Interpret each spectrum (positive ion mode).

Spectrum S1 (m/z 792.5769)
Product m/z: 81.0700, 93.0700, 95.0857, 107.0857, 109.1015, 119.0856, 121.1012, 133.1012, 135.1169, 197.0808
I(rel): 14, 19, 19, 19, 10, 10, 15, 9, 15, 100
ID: Fragments with one fitting formula: 135.1169 C10H15+, 133.1012 C10H13+, 121.1012 C9H13+, 119.0856 C9H11+, 109.1015 C8H13+, 107.0857 C8H11+, 95.0857 C7H11+, 93.0700 C7H9+, 81.0700 C6H9+. Formula: undetermined. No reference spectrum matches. RT 10.1 min.

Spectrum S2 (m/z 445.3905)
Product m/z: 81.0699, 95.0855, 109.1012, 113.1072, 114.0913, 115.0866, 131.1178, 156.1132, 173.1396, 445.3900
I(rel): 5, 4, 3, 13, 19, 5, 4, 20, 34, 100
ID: Candidate ion formulas, none certain: C27H49N4O+ (90% of fragment height). If right, neutral C27H48N4O, [M+H]+. Under C27H49N4O+: fragment formulas: 173.1396 C7H17N4O+, 156.1132 C7H14N3O+, 131.1178 C6H15N2O+, 115.0866 C5H11N2O+, 114.0913 C6H12NO+, 113.1072 C6H13N2+, 109.1012 C8H13+, 95.0855 C7H11+, 81.0699 C6H9+. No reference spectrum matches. RT 4.9 min.

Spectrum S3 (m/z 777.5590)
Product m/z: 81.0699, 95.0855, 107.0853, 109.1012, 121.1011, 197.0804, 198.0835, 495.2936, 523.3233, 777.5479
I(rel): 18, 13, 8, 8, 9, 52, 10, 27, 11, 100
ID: Fragments with one fitting formula: 121.1011 C9H13+, 109.1012 C8H13+, 107.0853 C8H11+, 95.0855 C7H11+, 81.0699 C6H9+. Formula: undetermined. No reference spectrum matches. RT 11.1 min.

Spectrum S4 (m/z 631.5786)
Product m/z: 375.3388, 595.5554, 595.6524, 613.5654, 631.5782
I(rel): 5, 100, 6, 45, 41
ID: Best ion formula, uncertain: C40H75N2O3+. Confidence 0.79. RT 11.4 min.
Peak assignments: 631.5782 = C40H75N2O3+ precursor; 613.5654 = C40H73N2O2+; 595.5554 = C40H71N2O+; 375.3388 = C24H43N2O+

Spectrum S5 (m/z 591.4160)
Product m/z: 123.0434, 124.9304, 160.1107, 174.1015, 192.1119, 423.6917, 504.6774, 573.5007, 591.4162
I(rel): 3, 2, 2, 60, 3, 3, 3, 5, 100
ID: Best ion formula, uncertain: C40H56NaO2+. This ion alone may not settle the call. Confidence 0.74. RT 10.1 min.
Peak assignments: 591.4162 = C40H56NaO2+ precursor; 123.0434 = C7H7O2+

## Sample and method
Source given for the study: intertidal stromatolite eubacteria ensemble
MS platform: Q Exactive
Preparation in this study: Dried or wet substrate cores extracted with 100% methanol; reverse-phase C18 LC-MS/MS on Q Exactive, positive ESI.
This injection: time: day 2; method: C18 reverse phase, positive ESI, Q Exactive; extract: methanol (100%); setting: Middle of pool; core depth: 2-3cm; material: stromatolite substrate core
Study: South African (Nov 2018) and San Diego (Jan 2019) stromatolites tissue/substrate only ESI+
